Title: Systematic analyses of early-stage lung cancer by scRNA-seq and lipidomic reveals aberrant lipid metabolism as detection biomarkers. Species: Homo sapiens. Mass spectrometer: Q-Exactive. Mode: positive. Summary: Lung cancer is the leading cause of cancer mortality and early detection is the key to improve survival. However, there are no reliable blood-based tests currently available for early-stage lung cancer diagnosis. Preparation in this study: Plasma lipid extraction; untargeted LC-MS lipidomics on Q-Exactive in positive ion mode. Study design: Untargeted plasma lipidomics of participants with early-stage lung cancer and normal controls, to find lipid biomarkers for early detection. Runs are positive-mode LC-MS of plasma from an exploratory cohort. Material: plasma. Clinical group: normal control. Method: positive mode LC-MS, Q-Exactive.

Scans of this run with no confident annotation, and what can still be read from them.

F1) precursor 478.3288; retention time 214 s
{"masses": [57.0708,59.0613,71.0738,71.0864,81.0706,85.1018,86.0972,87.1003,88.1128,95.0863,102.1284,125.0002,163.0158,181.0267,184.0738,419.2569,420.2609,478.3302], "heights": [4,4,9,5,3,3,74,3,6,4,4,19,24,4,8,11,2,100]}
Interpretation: Likely the lipid LPC 16:0 (C24H50NO7P, [M+H-H2O]+). Estimated probability 0.81.
Peak formulas, by exact mass: 57.0708: C4H9+; 71.0864: C5H11+; 85.1018: C6H13+; 86.0972: C5H12N+; 88.1128: C5H14N+; 95.0863: C7H11+; 102.1284: C6H16N+; 125.0002: C2H6O4P+; 163.0158: C5H8O4P+; 181.0267: C5H10O5P+; 419.2569: C21H40O6P+; 478.3302: C24H49NO6P+ precursor

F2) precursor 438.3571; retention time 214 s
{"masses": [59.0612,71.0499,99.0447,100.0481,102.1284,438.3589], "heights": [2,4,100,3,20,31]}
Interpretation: [M]+ of C26H48NO4; a weak lead is CCCCCC=CCC=CCCCCCCCC(=O)OC(CC[N+](C)(C)C)CC(=O)O or something close to it. Estimated probability 0.54.
Peak formulas, by exact mass: 71.0499: C4H7O+; 99.0447: C5H7O2+; 102.1284: C6H16N+; 438.3589: C26H48NO4+ precursor
Candidates for C26H48NO4 [M]+, with the chance of each: CCCCCC=CCC=CCCCCCCCC(=O)OC(CC[N+](C)(C)C)CC(=O)O (54%); other (46%)

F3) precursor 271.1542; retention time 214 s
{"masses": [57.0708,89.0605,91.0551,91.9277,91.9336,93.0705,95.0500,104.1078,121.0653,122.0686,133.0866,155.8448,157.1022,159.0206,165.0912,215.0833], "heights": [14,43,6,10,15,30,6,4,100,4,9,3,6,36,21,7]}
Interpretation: Tentatively 2-[2-[2-(2-phenoxyethoxy)ethoxy]ethoxy]ethanol, OCCOCCOCCOCCOc1ccccc1 (C14H22O5, [M+H]+). Likely class: Phenol ethers. Estimated probability 0.69.
Peak formulas, by exact mass: 57.0708: C4H9+; 89.0605: C4H9O2+; 91.0551: C7H7+; 93.0705: C7H9+; 95.0500: C6H7O+; 121.0653: C8H9O+; 133.0866: C6H13O3+; 157.1022: C12H13+; 165.0912: C10H13O2+
Candidates for C14H22O5 [M+H]+, with the chance of each: 2-[2-[2-(2-phenoxyethoxy)ethoxy]ethoxy]ethanol, OCCOCCOCCOCCOc1ccccc1 (69%); other (31%)

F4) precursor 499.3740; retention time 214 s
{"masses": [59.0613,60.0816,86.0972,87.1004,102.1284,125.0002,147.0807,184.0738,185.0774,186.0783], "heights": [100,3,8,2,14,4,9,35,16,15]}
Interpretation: Small ions: 102.1284 C6H16N+, 86.0972 C5H12N+, 59.0613 C2H7N2+.

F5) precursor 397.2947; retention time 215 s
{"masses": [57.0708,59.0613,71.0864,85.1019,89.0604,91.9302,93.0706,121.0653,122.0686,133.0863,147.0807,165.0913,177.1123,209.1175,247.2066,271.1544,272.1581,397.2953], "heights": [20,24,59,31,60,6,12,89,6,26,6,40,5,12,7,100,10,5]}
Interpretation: [M+H]+ of C23H40O5; a weak lead is nonoxynol 4, CCCCCCCCCc1ccc(OCCOCCOCCOCCO)cc1 or something close to it. Likely class: Phenol ethers. Estimated probability 0.51.
Peak formulas, by exact mass: 57.0708: C4H9+; 71.0864: C5H11+; 85.1019: C6H13+; 93.0706: C7H9+; 121.0653: C8H9O+; 147.0807: C10H11O+; 165.0913: C10H13O2+; 209.1175: C12H17O3+; 247.2066: C17H27O+; 271.1544: C14H23O5+; 397.2953: C23H41O5+ precursor
Candidates for C23H40O5 [M+H]+, with the chance of each: CCCCCCC(C)(C)c1ccc(OCCOCCOCCOCCO)cc1 (8%); nonoxynol 4, CCCCCCCCCc1ccc(OCCOCCOCCOCCO)cc1 (7%); other (85%)

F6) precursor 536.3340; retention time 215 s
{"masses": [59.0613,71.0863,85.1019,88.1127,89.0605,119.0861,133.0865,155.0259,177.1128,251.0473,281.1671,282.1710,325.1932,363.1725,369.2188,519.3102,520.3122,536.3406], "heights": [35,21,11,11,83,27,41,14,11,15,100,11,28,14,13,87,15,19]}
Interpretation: Best ion formula, uncertain: C24H52NNaO8P+. Another ion of the same compound would help confirm this. Estimated probability 0.90.
Peak formulas, by exact mass: 71.0863: C5H11+; 85.1019: C6H13+; 88.1127: C5H14N+; 89.0605: C4H9O2+; 119.0861: C9H11+; 133.0865: C6H13O3+; 177.1128: C8H17O4+; 519.3102: C24H49NaO8P+; 536.3406: C24H52NNaO8P+ precursor

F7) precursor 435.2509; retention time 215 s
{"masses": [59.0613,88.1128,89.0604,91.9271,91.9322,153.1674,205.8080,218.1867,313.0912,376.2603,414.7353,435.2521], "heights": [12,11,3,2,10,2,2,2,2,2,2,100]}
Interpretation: Best ion formula, uncertain: C23H40KO5+. Another ion of the same compound would help confirm this.

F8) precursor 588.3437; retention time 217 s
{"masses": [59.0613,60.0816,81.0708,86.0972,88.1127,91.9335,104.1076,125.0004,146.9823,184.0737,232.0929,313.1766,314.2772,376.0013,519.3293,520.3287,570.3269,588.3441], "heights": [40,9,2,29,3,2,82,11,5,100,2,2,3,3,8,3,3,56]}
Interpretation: Small ions: 104.1076 C5H14NO+, 86.0972 C5H12N+, 60.0816 C3H10N+, 59.0613 C2H7N2+. Often a marker: 104.1076 (choline); isomers are possible.

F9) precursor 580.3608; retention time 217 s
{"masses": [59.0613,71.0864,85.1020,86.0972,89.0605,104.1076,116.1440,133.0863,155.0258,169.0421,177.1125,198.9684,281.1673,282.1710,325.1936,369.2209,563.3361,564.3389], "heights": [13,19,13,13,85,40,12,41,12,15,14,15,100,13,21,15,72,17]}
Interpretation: Best ion formula, uncertain: C29H55ClNO8+. Estimated probability 0.64.
Peak formulas, by exact mass: 71.0864: C5H11+; 85.1020: C6H13+; 155.0258: C8H8ClO+; 169.0421: C9H10ClO+; 281.1673: C17H26ClO+; 563.3361: C29H52ClO8+

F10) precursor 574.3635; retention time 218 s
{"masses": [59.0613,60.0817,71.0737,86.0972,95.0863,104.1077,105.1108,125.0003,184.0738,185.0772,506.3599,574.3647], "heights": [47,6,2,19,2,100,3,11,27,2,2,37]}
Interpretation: Small ions: 104.1077 C5H14NO+, 86.0972 C5H12N+, 60.0817 C3H10N+, 59.0613 C2H7N2+. Often a marker: 104.1077 (choline); isomers are possible.

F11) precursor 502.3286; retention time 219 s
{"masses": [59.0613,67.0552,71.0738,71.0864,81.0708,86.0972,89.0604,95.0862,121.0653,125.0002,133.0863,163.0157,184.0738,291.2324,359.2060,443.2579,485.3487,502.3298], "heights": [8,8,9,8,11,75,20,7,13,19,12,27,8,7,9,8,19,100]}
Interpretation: Best ion formula, uncertain: C26H49NO6P+. Estimated probability 0.72.
Peak formulas, by exact mass: 67.0552: C5H7+; 71.0864: C5H11+; 81.0708: C6H9+; 86.0972: C5H12N+; 95.0862: C7H11+; 121.0653: C8H9O+; 125.0002: C2H6O4P+; 163.0157: C5H8O4P+; 291.2324: C19H31O2+; 443.2579: C23H40O6P+; 502.3298: C26H49NO6P+ precursor

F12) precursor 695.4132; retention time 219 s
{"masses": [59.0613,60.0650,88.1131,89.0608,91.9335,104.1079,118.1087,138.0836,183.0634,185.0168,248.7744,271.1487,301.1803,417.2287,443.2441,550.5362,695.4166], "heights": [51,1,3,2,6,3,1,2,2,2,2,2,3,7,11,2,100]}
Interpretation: Small ions: 104.1079 C5H14NO+, 88.1131 C5H14N+, 59.0613 C2H7N2+.

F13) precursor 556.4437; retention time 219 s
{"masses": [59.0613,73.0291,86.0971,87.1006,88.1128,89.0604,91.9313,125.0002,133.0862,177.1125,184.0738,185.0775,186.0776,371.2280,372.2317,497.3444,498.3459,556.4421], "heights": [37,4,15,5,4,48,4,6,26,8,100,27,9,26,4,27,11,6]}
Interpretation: Small ions: 89.0604 C4H9O2+, 86.0971 C5H12N+, 59.0613 C2H7N2+. Often a marker: 89.0604 (polyethylene glycol unit); isomers are possible.

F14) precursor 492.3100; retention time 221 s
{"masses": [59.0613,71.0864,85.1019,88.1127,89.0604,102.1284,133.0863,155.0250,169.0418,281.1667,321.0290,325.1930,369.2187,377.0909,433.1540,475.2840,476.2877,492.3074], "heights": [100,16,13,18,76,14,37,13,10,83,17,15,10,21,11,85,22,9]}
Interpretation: Best ion formula, uncertain: C25H47ClNO6+.

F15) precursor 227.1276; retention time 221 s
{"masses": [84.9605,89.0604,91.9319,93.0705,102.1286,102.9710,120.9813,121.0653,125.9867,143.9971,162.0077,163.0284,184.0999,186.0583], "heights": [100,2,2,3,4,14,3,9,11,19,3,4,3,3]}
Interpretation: Best ion formula, uncertain: C12H19O4+. Much of the strong signal is not assigned to this ion.

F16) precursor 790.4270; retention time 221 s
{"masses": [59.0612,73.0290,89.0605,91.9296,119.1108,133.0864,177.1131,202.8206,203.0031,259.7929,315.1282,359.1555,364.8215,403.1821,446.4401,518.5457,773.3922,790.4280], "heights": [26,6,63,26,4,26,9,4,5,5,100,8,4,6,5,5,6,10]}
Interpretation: Small ions: 89.0605 C4H9O2+, 73.0290 C3H5O2+, 59.0612 C2H7N2+. Often a marker: 89.0605 (polyethylene glycol unit); isomers are possible.

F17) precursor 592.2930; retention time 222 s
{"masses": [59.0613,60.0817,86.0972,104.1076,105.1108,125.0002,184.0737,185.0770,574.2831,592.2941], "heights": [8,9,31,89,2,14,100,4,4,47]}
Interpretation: Small ions: 104.1076 C5H14NO+, 86.0972 C5H12N+, 60.0817 C3H10N+, 59.0613 C2H7N2+. Often a marker: 104.1076 (choline); isomers are possible.

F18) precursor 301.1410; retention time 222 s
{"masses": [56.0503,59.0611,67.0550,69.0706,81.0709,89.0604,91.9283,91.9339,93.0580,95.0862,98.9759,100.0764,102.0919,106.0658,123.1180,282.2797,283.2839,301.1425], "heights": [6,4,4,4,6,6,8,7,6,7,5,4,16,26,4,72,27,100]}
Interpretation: Small ions: 123.1180 C9H15+, 106.0658 C7H8N+, 95.0862 C7H11+, 89.0604 C4H9O2+, 81.0709 C6H9+, 69.0706 C5H9+, 67.0550 C5H7+, 59.0611 C2H7N2+, 56.0503 C3H6N+.

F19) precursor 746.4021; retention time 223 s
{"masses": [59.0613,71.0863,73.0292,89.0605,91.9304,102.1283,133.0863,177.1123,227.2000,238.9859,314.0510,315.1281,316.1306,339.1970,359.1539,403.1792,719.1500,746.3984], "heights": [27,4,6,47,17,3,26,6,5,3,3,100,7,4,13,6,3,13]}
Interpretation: Small ions: 89.0605 C4H9O2+, 73.0292 C3H5O2+, 59.0613 C2H7N2+. Often a marker: 89.0605 (polyethylene glycol unit); isomers are possible.

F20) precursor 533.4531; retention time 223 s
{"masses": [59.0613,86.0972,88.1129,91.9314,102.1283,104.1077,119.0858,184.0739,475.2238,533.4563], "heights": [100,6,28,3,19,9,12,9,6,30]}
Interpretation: The ion is C32H62NaO4+. Another ion of the same compound would help confirm this. Much of the strong signal is not assigned to this ion.

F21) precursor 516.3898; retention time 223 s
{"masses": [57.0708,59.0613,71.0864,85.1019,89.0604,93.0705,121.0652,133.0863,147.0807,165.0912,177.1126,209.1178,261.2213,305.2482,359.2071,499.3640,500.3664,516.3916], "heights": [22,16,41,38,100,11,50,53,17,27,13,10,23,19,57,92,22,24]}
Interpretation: [M+NH4]+ of C28H50O7; a weak lead is CCCCCCCCCCc1ccc(OCCOCCOCCOCCOCCOCCO)cc1 or something close to it. Likely class: Benzene and substituted derivatives. Estimated probability 0.52.
Peak formulas, by exact mass: 57.0708: C4H9+; 71.0864: C5H11+; 85.1019: C6H13+; 93.0705: C7H9+; 121.0652: C8H9O+; 147.0807: C10H11O+; 165.0912: C10H13O2+; 209.1178: C12H17O3+; 261.2213: C18H29O+; 359.2071: C18H31O7+; 499.3640: C28H51O7+; 516.3916: C28H54NO7+ precursor
Candidates for C28H50O7 [M+NH4]+, with the chance of each: CCCCCCCCCCc1ccc(OCCOCCOCCOCCOCCOCCO)cc1 (19%); CCCCCCCC(C)(C)c1ccc(OCCOCCOCCOCCOCCOCCO)cc1 (in silico) (3%); other (78%)

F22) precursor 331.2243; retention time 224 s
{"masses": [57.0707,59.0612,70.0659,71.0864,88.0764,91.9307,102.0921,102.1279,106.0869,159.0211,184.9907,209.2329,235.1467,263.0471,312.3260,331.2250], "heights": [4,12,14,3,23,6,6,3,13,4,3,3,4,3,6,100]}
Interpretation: Small ions: 106.0869 C4H12NO2+, 102.1279 C6H16N+, 88.0764 C4H10NO+, 71.0864 C5H11+, 70.0659 C4H8N+, 59.0612 C2H7N2+, 57.0707 C4H9+. Often a marker: 70.0659 (proline immonium); isomers are possible. Formula candidates: C16H31N2O5+ 0.35.

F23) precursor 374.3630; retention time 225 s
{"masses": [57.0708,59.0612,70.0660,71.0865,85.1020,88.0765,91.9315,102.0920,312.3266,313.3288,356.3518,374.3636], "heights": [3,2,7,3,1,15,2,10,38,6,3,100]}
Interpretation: [M+H]+ of C22H47NO3; a weak lead is 2-[hexadecyl-[2-(2-hydroxyethoxy)ethyl]amino]ethanol, CCCCCCCCCCCCCCCCN(CCO)CCOCCO or something close to it. Estimated probability 0.62.
Peak formulas, by exact mass: 57.0708: C4H9+; 70.0660: C4H8N+; 71.0865: C5H11+; 88.0765: C4H10NO+; 102.0920: C5H12NO+; 312.3266: C20H42NO+; 356.3518: C22H46NO2+; 374.3636: C22H48NO3+ precursor
Candidates for C22H47NO3 [M+H]+, with the chance of each: 2-[hexadecyl-[2-(2-hydroxyethoxy)ethyl]amino]ethanol, CCCCCCCCCCCCCCCCN(CCO)CCOCCO (62%); other (38%)

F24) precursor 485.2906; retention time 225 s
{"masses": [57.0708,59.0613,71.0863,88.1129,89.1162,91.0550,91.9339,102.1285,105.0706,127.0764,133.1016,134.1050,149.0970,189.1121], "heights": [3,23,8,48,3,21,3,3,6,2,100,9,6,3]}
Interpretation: [M+H]+ of C29H40O6, probably CCCc1ccc(C2OC(C(O)CO)C3OC(c4ccc(CCC)cc4)OC(CCC)C3O2)cc1. Likely class: Benzene and substituted derivatives. Estimated probability 0.76.
Peak formulas, by exact mass: 71.0863: C5H11+; 91.0550: C7H7+ benzyl/tropylium; 105.0706: C8H9+; 133.1016: C10H13+; 149.0970: C10H13O+
Candidates for C29H40O6 [M+H]+, with the chance of each: CCCc1ccc(C2OC(C(O)CO)C3OC(c4ccc(CCC)cc4)OC(CCC)C3O2)cc1 (76%); other (24%)

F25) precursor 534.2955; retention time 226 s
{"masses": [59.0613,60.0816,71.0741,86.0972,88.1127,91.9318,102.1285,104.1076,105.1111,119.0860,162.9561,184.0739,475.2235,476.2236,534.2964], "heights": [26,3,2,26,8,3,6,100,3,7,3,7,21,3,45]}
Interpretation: Likely the lipid LPC 16:0 (C24H50NO7P, [M+K]+). Estimated probability 0.83.
Peak formulas, by exact mass: 86.0972: C5H12N+; 88.1127: C5H14N+; 102.1285: C6H16N+; 104.1076: C5H14NO+; 119.0860: C9H11+; 475.2235: C21H41KO7P+; 534.2964: C24H50KNO7P+ precursor
